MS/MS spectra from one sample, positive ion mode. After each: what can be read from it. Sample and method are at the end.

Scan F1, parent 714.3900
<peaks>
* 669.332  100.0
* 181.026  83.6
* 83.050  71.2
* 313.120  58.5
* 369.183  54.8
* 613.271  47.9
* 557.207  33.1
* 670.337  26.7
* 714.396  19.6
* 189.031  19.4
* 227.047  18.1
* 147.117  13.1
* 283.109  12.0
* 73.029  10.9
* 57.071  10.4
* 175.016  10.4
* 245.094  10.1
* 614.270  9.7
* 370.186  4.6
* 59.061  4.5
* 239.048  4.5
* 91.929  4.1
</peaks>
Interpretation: Mass differences fit C2H7N to 669.332. Low-mass fragments fit 147.117 C11H15+, 73.029 C3H5O2+, 57.071 C4H9+. No formula scored well. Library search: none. RT 4.8 min.

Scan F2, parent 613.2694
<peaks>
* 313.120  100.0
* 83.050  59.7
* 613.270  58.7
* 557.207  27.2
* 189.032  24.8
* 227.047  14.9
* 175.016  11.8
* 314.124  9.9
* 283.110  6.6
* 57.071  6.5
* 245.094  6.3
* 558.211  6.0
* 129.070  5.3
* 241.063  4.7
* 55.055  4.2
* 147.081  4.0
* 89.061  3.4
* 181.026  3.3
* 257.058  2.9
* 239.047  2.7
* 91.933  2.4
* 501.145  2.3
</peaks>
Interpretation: Mass differences fit C4H8 to 557.207. Low-mass fragments fit 129.070 C10H9+, 57.071 C4H9+. No formula scored well. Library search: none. RT 4.8 min.

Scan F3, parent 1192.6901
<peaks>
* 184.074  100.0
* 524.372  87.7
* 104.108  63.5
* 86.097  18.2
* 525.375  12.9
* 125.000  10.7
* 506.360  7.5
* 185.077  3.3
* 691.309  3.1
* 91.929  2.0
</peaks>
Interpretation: Low-mass fragments fit 104.108 C5H14NO+, 86.097 C5H12N+. No formula scored well. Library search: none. RT 4.9 min.

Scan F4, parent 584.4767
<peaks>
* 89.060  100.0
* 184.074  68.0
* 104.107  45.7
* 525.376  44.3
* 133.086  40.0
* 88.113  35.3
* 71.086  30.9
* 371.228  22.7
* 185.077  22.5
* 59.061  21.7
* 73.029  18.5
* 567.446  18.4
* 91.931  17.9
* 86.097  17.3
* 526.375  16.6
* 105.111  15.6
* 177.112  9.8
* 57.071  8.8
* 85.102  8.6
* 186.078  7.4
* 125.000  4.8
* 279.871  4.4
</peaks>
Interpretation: Low-mass fragments fit 104.107 C5H14NO+, 89.060 C4H9O2+, 88.113 C5H14N+, 86.097 C5H12N+, 85.102 C6H13+, 73.029 C3H5O2+, 71.086 C5H11+, 59.061 C2H7N2+, 57.071 C4H9+. No formula scored well. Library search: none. RT 4.9 min.

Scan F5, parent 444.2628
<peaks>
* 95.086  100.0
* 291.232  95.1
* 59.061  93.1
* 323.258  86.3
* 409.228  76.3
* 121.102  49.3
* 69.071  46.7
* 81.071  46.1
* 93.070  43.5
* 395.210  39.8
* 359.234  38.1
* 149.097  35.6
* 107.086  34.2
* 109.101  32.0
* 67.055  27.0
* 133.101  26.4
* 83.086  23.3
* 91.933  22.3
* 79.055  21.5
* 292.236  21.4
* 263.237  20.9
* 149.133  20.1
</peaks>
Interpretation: Mass differences fit H2O + NH3 to 409.228. Low-mass fragments fit 149.133 C11H17+, 133.101 C10H13+, 121.102 C9H13+, 109.101 C8H13+, 107.086 C8H11+, 95.086 C7H11+, 93.070 C7H9+, 83.086 C6H11+, 81.071 C6H9+, 79.055 C6H7+, 69.071 C5H9+, 67.055 C5H7+, 59.061 C2H7N2+. No formula scored well. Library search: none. RT 4.9 min.

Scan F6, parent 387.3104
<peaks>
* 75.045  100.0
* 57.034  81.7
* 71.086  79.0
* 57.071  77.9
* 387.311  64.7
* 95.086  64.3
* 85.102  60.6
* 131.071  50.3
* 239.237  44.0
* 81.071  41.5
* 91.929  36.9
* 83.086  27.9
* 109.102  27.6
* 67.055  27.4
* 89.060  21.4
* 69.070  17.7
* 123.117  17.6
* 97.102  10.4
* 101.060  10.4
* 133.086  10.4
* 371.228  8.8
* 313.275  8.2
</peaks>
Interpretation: C22H43O5+; most likely C22H42O5 as [M+H]+. No structure assigned. Confidence 0.83. RT 4.8 min.
Annotated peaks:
57.034 = C3H5O+
57.071 = C4H9+
67.055 = C5H7+
69.070 = C5H9+
71.086 = C5H11+
75.045 = C3H7O2+
81.071 = C6H9+
83.086 = C6H11+
85.102 = C6H13+
95.086 = C7H11+
97.102 = C7H13+
101.060 = C5H9O2+
109.102 = C8H13+
123.117 = C9H15+
131.071 = C6H11O3+
239.237 = C16H31O+
313.275 = C19H37O3+ (loss of C3H6O2)
387.311 = C22H43O5+ (precursor)

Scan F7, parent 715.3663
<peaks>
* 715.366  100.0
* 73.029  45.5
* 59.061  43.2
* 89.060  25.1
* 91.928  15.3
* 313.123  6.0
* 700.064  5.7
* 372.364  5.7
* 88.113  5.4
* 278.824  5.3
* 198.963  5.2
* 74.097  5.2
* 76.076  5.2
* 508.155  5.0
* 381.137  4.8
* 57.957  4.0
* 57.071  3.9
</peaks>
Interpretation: Low-mass fragments fit 89.060 C4H9O2+, 88.113 C5H14N+, 76.076 C3H10NO+, 74.097 C4H12N+, 73.029 C3H5O2+, 59.061 C2H7N2+, 57.071 C4H9+. No formula scored well. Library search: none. RT 4.8 min.

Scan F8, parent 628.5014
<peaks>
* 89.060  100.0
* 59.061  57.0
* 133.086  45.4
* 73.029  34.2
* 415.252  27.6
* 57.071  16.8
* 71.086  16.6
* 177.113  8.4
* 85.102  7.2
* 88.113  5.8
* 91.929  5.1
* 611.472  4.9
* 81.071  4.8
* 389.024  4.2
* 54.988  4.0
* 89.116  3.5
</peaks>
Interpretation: Low-mass fragments fit 89.060 C4H9O2+, 88.113 C5H14N+, 85.102 C6H13+, 73.029 C3H5O2+, 71.086 C5H11+, 59.061 C2H7N2+, 57.071 C4H9+. No formula scored well. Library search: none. RT 4.8 min.

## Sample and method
Organism: Homo sapiens
Instrument: Q-Exactive
Preparation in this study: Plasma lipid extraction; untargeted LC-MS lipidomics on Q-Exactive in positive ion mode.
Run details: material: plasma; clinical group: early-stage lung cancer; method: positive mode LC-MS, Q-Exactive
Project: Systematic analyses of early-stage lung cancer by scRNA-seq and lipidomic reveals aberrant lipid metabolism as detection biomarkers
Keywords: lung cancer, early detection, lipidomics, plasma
